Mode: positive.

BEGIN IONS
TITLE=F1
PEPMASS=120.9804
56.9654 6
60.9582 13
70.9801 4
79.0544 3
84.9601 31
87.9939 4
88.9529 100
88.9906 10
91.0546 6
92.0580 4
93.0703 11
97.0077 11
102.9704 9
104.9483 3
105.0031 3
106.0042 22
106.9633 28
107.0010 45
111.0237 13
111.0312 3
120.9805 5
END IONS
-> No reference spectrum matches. Formula: undetermined. Neutral losses: 2 H2O to 84.9601. Retention time: 1437 s.

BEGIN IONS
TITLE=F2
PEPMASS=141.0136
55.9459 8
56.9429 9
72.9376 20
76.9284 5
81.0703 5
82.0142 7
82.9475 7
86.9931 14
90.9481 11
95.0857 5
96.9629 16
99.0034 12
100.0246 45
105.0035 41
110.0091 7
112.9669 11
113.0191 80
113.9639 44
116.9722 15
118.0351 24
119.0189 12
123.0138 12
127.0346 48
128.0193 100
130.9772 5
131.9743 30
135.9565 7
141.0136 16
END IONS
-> Likely inorganic or metal-containing ion. This scan alone may not settle the call. Retention time: 1437 s.

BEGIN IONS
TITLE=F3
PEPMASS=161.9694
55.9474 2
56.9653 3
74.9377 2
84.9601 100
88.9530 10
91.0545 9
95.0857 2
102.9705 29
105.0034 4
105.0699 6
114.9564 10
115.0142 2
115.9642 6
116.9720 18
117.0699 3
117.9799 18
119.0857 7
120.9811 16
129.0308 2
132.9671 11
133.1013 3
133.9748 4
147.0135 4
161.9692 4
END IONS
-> Likely inorganic or metal-containing ion. Retention time: 1437 s.

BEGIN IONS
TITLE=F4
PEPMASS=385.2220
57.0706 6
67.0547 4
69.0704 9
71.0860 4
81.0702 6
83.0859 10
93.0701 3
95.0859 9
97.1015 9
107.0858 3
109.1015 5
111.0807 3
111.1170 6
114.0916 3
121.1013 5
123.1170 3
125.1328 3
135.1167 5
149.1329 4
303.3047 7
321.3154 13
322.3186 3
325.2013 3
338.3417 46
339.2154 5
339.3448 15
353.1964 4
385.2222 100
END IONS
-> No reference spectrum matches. Formula: undetermined. Low-mass fragments fit 149.1329 C11H17+, 135.1167 C10H15+, 125.1328 C9H17+, 123.1170 C9H15+, 121.1013 C9H13+, 114.0916 C6H12NO+, 111.1170 C8H15+, 111.0807 C7H11O+, 109.1015 C8H13+, 107.0858 C8H11+, 97.1015 C7H13+, 95.0859 C7H11+, 93.0701 C7H9+, 83.0859 C6H11+, 81.0702 C6H9+, 71.0860 C5H11+, 69.0704 C5H9+, 67.0547 C5H7+, 57.0706 C4H9+. Retention time: 1438 s.

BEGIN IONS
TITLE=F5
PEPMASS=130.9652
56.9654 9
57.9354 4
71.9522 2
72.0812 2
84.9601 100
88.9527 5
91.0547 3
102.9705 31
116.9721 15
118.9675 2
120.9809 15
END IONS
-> Likely inorganic or metal-containing ion. Retention time: 1439 s.

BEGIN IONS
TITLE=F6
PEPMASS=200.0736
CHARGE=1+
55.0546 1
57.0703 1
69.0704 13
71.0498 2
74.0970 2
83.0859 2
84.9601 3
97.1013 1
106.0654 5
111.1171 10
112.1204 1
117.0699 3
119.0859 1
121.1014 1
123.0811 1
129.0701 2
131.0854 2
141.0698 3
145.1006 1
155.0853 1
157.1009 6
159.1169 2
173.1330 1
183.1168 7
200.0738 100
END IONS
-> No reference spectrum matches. Formula: undetermined. Low-mass fragments fit 123.0811 C8H11O+, 121.1014 C9H13+, 119.0859 C9H11+, 106.0654 C7H8N+, 97.1013 C7H13+, 83.0859 C6H11+, 74.0970 C4H12N+, 71.0498 C4H7O+, 69.0704 C5H9+, 57.0703 C4H9+, 55.0546 C4H7+. Retention time: 1440 s.

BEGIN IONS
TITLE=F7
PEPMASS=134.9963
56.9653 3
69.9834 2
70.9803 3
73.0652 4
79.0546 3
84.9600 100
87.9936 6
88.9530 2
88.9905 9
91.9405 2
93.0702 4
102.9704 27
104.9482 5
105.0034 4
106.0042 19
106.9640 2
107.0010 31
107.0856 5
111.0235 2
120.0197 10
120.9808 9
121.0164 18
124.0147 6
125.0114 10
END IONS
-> Likely metal adduct ion. Retention time: 1440 s.

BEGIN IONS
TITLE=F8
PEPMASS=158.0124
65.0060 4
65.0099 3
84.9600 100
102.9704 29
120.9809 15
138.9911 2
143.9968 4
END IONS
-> Reads as calcium adduct ion (CaC4H8NO3+). Retention time: 1440 s.

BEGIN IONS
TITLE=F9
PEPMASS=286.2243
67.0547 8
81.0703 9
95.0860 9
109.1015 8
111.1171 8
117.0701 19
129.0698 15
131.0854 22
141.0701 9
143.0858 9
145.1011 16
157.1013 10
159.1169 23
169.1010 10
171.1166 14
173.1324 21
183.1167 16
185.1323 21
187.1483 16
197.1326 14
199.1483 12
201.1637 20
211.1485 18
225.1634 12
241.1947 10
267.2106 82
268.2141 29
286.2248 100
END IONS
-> Tentatively the lipid FA 20:5 (C20H30O2, [M+H-H2O]+). The selected precursor is its M+1 isotope peak. Retention time: 1441 s.

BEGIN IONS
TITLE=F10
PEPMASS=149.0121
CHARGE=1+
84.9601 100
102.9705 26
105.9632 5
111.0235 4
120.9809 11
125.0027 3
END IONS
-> Reads as calcium adduct ion (CaC3H9O4+). Retention time: 1441 s.

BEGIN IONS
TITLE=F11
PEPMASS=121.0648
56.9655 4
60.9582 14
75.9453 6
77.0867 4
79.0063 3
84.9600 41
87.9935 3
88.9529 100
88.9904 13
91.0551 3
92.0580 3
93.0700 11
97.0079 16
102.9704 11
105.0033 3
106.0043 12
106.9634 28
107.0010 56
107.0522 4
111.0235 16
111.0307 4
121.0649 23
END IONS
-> Best ion formula, uncertain: C8H9O+. May be an in-source fragment. Much of the strong signal is not assigned to this ion. Retention time: 1444 s.

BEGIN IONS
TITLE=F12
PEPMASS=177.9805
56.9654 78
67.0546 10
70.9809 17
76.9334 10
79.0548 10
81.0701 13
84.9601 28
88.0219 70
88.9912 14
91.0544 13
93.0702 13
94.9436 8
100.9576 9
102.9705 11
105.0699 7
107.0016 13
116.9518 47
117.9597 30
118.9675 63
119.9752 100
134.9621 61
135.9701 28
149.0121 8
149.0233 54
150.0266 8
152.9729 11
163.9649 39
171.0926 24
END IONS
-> Likely inorganic or metal-containing ion. This scan alone may not settle the call. Retention time: 1444 s.

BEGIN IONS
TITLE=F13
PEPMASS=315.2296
57.0340 2 C3H5O+
57.0704 2 C4H9+
75.0444 2 C3H7O2+
81.0704 2 C6H9+
85.1008 2 C6H13+
95.0858 2 C7H11+
147.9506 2
231.9782 2
315.2294 100 C19H32NaO2+ (precursor)
END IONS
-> Best ion formula, uncertain: C19H32NaO2+. Retention time: 1445 s.
Possible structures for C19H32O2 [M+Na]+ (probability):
0.18 Grevillol, CCCCCCCCCCCCCc1cc(O)cc(O)c1
0.82 none of these

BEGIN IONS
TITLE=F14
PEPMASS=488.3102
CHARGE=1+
65.8924 3
120.9661 3
145.9978 5 C2H6NNaO3P+
176.9922 26 C3H7NaO5P+
195.0029 4 C3H9NaO6P+
365.3020 2
427.2580 9 C21H41NaO5P+
445.2686 100 C21H43NaO6P+
446.2722 9
488.3101 27 C23H48NNaO6P+ (precursor)
END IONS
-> Likely the lipid LPE O-18:1 (C23H48NO6P, [M+Na]+). Retention time: 1446 s.

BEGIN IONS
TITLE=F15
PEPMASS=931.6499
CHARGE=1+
142.0264 3
155.0104 7 C3H8O5P+
198.0528 2
294.3154 59 C20H40N+
295.3186 4
312.3259 34 C20H42NO+
313.3291 3
392.2921 7 C20H43NO4P+
423.2862 3
448.3184 26 C23H47NO5P+
449.3213 2
466.3291 100 C23H49NO6P+
467.3326 10
END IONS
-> Best ion formula, uncertain: C46H97N2O12P2+. Retention time: 1447 s.

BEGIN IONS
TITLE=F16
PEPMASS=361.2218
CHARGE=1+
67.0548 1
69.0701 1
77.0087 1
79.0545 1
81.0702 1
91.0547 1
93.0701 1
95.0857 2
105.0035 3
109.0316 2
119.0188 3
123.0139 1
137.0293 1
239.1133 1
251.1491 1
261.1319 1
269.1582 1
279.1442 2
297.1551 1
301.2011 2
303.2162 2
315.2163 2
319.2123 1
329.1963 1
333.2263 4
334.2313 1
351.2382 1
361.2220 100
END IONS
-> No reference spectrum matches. Formula: undetermined. Neutral losses: CH4O to 329.1963, C2H2O to 319.2123, CH2O2 to 315.2163, C2H4O2 to 301.2011. Low-mass fragments fit 95.0857 C7H11+, 93.0701 C7H9+, 91.0547 C7H7+, 81.0702 C6H9+, 79.0545 C6H7+, 69.0701 C5H9+, 67.0548 C5H7+. Possible markers: 91.0547 (benzyl or tropylium). Retention time: 1448 s.

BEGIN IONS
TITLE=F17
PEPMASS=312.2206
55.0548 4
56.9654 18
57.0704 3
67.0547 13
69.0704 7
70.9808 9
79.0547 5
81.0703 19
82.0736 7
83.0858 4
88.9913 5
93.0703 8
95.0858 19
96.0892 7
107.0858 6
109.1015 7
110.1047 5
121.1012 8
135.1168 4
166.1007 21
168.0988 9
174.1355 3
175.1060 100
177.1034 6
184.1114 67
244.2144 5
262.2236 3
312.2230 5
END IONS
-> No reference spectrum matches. Formula: undetermined. Low-mass fragments fit 121.1012 C9H13+, 109.1015 C8H13+, 107.0858 C8H11+, 95.0858 C7H11+, 93.0703 C7H9+, 81.0703 C6H9+, 69.0704 C5H9+, 67.0547 C5H7+. Retention time: 1448 s.

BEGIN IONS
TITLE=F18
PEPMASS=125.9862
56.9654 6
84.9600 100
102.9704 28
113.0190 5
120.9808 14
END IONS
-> Reads as calcium adduct ion (CaC3H4NO2+). Retention time: 1448 s.

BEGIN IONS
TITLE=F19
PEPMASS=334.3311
57.0341 47 C3H5O+
57.0705 31 C4H9+
67.0547 18 C5H7+
69.0704 7 C5H9+
71.0860 34 C5H11+
75.0445 78 C3H7O2+
81.0703 42 C6H9+
83.0858 9 C6H11+
85.1016 25 C6H13+
93.0549 100 C3H9O3+
95.0858 44 C7H11+
97.1014 9 C7H13+
107.0857 9 C8H11+
109.1014 39 C8H13+
114.0915 5
121.1013 14 C9H13+
123.1169 23 C9H15+
133.1012 7
135.1166 12 C10H15+
137.1324 12 C10H17+
145.1009 5
147.1169 6
149.1323 10 C11H17+
151.1482 5 C11H19+
163.1483 6 C12H19+
173.1324 4
317.2823 60
318.2861 9
END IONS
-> Tentatively the lipid MG O-16:0 (C19H40O3, [M+NH4]+). Retention time: 1449 s.

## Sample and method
Sample origin: Pavona decussata
Instrument: ThermoTM Q-ExactiveTM mass spectrometer
Preparation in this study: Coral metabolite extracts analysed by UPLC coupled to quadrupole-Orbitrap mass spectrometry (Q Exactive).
Material: coral
Title: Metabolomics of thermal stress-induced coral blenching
